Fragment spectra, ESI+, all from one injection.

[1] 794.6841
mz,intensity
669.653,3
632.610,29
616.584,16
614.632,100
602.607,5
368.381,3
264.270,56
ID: The ion is C48H92NO7+. This scan alone may not settle the call. Retention time: 24.3 min.

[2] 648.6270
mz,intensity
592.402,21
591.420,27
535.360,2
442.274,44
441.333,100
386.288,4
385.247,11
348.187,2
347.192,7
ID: The ion is C42H82NO3+. This scan alone may not settle the call. Retention time: 24.4 min.

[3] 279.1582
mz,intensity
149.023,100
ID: Likely formula C16H22O4 ([M+H]+, ion C16H23O4+). Likely class: Benzene and substituted derivatives. This scan alone may not settle the call. Estimated probability 0.81. Retention time: 24.5 min.
Peaks: m/z 149.023 C8H5O3+
Ranked candidates for C16H22O4 [M+H]+: Dibutyl phthalate, CCCCOC(=O)c1ccccc1C(=O)OCCCC 0.25; Diisobutyl phthalate, CC(C)COC(=O)c1ccccc1C(=O)OCC(C)C 0.07; Octyl hydrogen phthalate, CCCCCCCCOC(=O)c1ccccc1C(=O)O 0.05; other 0.63

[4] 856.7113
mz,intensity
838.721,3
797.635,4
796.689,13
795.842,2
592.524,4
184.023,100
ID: Ion formula probably C50H99NO7P+. This scan alone may not settle the call. Retention time: 24.5 min.

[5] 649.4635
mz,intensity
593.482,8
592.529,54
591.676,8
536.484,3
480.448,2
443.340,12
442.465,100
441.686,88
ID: Ion formula probably C42H64O3P+. What was isolated is the M+2 isotope of that ion. Retention time: 24.6 min.

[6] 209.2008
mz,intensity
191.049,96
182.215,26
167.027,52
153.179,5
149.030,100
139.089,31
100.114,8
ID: The ion is C13H25N2+. This scan alone may not settle the call. Much of the strong signal is not assigned to this ion. Retention time: 24.6 min.

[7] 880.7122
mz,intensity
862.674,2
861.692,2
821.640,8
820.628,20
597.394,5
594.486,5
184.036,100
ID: Ion formula probably C52H99NO7P+. This scan alone may not settle the call. Retention time: 24.6 min.

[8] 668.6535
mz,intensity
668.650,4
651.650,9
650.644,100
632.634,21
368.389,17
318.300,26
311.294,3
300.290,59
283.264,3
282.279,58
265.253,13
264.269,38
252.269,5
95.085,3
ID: Likely the lipid Cer 42:0;O3 (C42H85NO4, [M+H]+). Estimated probability 0.74. Retention time: 24.7 min.
Peaks: m/z 668.650 precursor; m/z 650.644 C42H84NO3+; m/z 632.634 C42H82NO2+; m/z 368.389 C24H50NO+; m/z 318.300 C18H40NO3+; m/z 300.290 C18H38NO2+; m/z 282.279 C18H36NO+; m/z 265.253 C18H33O+; m/z 264.269 C18H34N+; m/z 252.269 C17H34N+

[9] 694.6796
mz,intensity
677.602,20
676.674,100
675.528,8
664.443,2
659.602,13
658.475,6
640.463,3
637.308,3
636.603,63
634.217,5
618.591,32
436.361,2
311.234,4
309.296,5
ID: Tentative formulas, best first: C43H88N3O3+ (score 0.23, explains 44%). Retention time: 24.8 min.

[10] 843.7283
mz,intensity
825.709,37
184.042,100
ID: Ion formula probably C49H100N2O6P+. Retention time: 24.9 min.

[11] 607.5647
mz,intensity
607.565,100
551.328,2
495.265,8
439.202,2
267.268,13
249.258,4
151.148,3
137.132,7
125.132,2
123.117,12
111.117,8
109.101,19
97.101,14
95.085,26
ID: The ion is C39H75O4+. Likely class: Glycerolipids. Estimated probability 1.00. Retention time: 24.9 min.
Peaks: m/z 607.565 precursor; m/z 267.268 C18H35O+; m/z 249.258 C18H33+; m/z 151.148 C11H19+; m/z 137.132 C10H17+; m/z 125.132 C9H17+; m/z 123.117 C9H15+; m/z 111.117 C8H15+; m/z 109.101 C8H13+; m/z 97.101 C7H13+; m/z 95.085 C7H11+

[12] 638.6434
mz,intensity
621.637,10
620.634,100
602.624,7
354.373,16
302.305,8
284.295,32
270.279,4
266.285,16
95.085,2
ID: Likely the lipid Cer 41:0;O2 (C41H83NO3, [M+H]+). Estimated probability 0.82. Retention time: 25.0 min.
Peaks: m/z 620.634 C41H82NO2+; m/z 602.624 C41H80NO+; m/z 354.373 C23H48NO+; m/z 302.305 C18H40NO2+; m/z 284.295 C18H38NO+; m/z 266.285 C18H36N+

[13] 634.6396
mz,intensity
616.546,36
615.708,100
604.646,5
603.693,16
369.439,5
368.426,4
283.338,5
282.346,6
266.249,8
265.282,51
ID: Ion formula probably C42H82NO2+. What was isolated is the M+2 isotope of that ion. Retention time: 25.2 min.

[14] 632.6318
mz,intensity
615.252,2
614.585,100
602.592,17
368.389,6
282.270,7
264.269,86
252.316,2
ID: Reads as inorganic or metal-containing ion. This scan alone may not settle the call. Estimated probability 0.78. Retention time: 25.2 min.

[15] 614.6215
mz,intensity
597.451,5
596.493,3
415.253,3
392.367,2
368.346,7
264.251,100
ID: The ion is C42H80NO+. This scan alone may not settle the call. Retention time: 25.3 min.

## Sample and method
Source: Homo sapiens
Study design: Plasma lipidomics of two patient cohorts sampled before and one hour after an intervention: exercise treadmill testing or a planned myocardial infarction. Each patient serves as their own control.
Extract: modified Folch chloroform/methanol
Material: plasma
Method: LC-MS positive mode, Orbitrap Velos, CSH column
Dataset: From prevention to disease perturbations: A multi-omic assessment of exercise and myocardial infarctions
